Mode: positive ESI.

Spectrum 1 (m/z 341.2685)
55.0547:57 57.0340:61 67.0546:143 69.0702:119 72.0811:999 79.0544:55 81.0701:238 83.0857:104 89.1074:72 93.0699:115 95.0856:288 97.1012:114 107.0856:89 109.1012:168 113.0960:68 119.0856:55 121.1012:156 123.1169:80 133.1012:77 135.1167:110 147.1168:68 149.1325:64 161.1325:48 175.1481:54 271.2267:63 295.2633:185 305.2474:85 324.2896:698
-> Tentative composition C20H37O4+. Retention 287 s.
Fragment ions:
- 305.2474: C20H33O2+ loss of 2 H2O
- 295.2633: C19H35O2+ loss of CH2O2
- 271.2267: C16H31O3+ loss of C4H6O
- 175.1481: C13H19+
- 161.1325: C12H17+
- 149.1325: C11H17+
- 147.1168: C11H15+
- 133.1012: C10H13+
- 123.1169: C9H15+
- 119.0856: C9H11+
- 113.0960: C7H13O+
- 109.1012: C8H13+
- 107.0856: C8H11+
- 97.1012: C7H13+
- 95.0856: C7H11+
- 93.0699: C7H9+
- 83.0857: C6H11+
- 81.0701: C6H9+
- 79.0544: C6H7+
- 69.0702: C5H9+
- 67.0546: C5H7+
- 57.0340: C3H5O+
- 55.0547: C4H7+

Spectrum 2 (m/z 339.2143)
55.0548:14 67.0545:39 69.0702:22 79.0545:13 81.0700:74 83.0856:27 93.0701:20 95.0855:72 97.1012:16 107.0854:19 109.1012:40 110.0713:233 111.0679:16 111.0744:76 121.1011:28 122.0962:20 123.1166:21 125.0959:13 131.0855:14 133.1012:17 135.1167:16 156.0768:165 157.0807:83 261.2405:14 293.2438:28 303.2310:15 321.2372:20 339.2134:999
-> Fragments with one fitting formula: 156.0768 C6H10N3O2+, 133.1012 C10H13+, 131.0855 C10H11+, 125.0959 C8H13O+, 123.1166 C9H15+, 122.0962 C8H12N+, 110.0713 C5H8N3+, 109.1012 C8H13+, 107.0854 C8H11+, 97.1012 C7H13+, 95.0855 C7H11+, 93.0701 C7H9+, 83.0856 C6H11+, 81.0700 C6H9+, 79.0545 C6H7+, 69.0702 C5H9+, 67.0545 C5H7+. Often a marker: 110.0713 (histidine immonium); isomers are possible. No formula scored well. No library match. Retention 287 s.

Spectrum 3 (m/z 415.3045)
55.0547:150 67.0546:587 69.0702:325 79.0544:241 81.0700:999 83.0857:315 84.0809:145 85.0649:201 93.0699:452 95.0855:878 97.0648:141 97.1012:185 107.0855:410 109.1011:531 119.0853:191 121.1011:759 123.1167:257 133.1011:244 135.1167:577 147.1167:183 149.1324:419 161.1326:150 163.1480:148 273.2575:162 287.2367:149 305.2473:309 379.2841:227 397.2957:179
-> Mass differences fit 2 H2O to 379.2841. Fragments with one fitting formula: 163.1480 C12H19+, 161.1326 C12H17+, 149.1324 C11H17+, 147.1167 C11H15+, 133.1011 C10H13+, 123.1167 C9H15+, 119.0853 C9H11+, 109.1011 C8H13+, 107.0855 C8H11+, 97.1012 C7H13+, 97.0648 C6H9O+, 95.0855 C7H11+, 93.0699 C7H9+, 85.0649 C5H9O+, 84.0809 C5H10N+, 83.0857 C6H11+, 81.0700 C6H9+, 79.0544 C6H7+, 69.0702 C5H9+, 67.0546 C5H7+, 55.0547 C4H7+. No formula scored well. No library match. Retention 291 s.

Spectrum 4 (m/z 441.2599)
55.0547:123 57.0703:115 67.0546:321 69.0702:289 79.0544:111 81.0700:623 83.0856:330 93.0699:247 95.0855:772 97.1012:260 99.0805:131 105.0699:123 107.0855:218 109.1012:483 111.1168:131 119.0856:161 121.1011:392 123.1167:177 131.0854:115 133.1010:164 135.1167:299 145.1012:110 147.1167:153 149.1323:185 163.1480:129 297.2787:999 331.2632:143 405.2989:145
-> Tentative composition C25H38NaO5+. This ion alone may not settle the call. Retention 289 s.
Fragment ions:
- 331.2632: C22H35O2+
- 163.1480: C12H19+
- 149.1323: C11H17+
- 147.1167: C11H15+
- 145.1012: C11H13+
- 133.1010: C10H13+
- 131.0854: C10H11+
- 123.1167: C9H15+
- 119.0856: C9H11+
- 111.1168: C8H15+
- 109.1012: C8H13+
- 107.0855: C8H11+
- 105.0699: C8H9+
- 99.0805: C6H11O+
- 97.1012: C7H13+
- 95.0855: C7H11+
- 93.0699: C7H9+
- 83.0856: C6H11+
- 81.0700: C6H9+
- 79.0544: C6H7+
- 69.0702: C5H9+
- 67.0546: C5H7+
- 57.0703: C4H9+
- 55.0547: C4H7+

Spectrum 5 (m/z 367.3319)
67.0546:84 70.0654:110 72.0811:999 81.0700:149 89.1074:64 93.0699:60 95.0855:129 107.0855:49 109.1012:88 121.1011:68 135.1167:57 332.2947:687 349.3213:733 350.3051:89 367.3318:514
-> Tentatively the lipid FA 18:2;O amide of putrescine (C22H42N2O2, [M+H]+). Retention 288 s.
Fragment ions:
- 367.3318: C22H43N2O2+ precursor
- 350.3051: C22H40NO2+ loss of NH3
- 349.3213: C22H41N2O+ loss of H2O
- 332.2947: C22H38NO+ loss of H2O + NH3
- 109.1012: C8H13+
- 107.0855: C8H11+
- 95.0855: C7H11+
- 93.0699: C7H9+
- 89.1074: C4H13N2+
- 81.0700: C6H9+
- 72.0811: C4H10N+
- 70.0654: C4H8N+
- 67.0546: C5H7+

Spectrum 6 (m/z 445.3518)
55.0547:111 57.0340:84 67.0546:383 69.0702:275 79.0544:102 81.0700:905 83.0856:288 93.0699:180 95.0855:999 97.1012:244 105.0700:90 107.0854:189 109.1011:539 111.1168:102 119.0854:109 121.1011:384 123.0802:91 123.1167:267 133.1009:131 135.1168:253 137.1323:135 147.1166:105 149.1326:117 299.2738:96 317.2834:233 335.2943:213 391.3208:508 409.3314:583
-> Ion C25H49O6+, likely [M+H]+ of C25H48O6; structure open. Retention 292 s.
Fragment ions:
- 409.3314: C25H45O4+ loss of 2 H2O
- 391.3208: C25H43O3+ loss of 3 H2O
- 335.2943: C22H39O2+
- 317.2834: C22H37O+
- 299.2738: C22H35+
- 149.1326: C11H17+
- 147.1166: C11H15+
- 137.1323: C10H17+
- 133.1009: C10H13+
- 123.1167: C9H15+
- 123.0802: C8H11O+
- 119.0854: C9H11+
- 111.1168: C8H15+
- 109.1011: C8H13+
- 107.0854: C8H11+
- 105.0700: C8H9+
- 97.1012: C7H13+
- 95.0855: C7H11+
- 93.0699: C7H9+
- 83.0856: C6H11+
- 81.0700: C6H9+
- 79.0544: C6H7+
- 69.0702: C5H9+
- 67.0546: C5H7+
- 57.0340: C3H5O+
- 55.0547: C4H7+

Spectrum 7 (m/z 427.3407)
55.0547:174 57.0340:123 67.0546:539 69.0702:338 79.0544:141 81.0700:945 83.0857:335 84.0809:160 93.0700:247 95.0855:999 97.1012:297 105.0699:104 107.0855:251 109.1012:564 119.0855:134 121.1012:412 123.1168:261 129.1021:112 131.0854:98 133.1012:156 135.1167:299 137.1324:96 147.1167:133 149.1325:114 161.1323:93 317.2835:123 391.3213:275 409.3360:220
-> Fragments with one fitting formula: 161.1323 C12H17+, 149.1325 C11H17+, 147.1167 C11H15+, 137.1324 C10H17+, 133.1012 C10H13+, 131.0854 C10H11+, 129.1021 C6H13N2O+, 123.1168 C9H15+, 119.0855 C9H11+, 109.1012 C8H13+, 107.0855 C8H11+, 105.0699 C8H9+, 97.1012 C7H13+, 95.0855 C7H11+, 93.0700 C7H9+, 84.0809 C5H10N+, 83.0857 C6H11+, 81.0700 C6H9+, 79.0544 C6H7+, 69.0702 C5H9+, 67.0546 C5H7+, 57.0340 C3H5O+, 55.0547 C4H7+. Often a marker: 84.0809 (lysine or pipecolate immonium); isomers are possible. No formula scored well. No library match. Retention 291 s.

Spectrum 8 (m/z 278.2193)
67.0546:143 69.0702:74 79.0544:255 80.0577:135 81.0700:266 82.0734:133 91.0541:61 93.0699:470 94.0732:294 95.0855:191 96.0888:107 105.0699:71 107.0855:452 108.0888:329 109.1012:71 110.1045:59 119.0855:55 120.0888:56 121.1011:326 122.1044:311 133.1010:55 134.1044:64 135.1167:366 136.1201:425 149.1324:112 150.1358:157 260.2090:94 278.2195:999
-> Composition C18H29O2+; not identified further. Class: Fatty Acyls. The selected precursor is its M+1 isotope peak. Retention 290 s.

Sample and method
Source given for the study: environmental samples
Instrument: Q Exactive
Study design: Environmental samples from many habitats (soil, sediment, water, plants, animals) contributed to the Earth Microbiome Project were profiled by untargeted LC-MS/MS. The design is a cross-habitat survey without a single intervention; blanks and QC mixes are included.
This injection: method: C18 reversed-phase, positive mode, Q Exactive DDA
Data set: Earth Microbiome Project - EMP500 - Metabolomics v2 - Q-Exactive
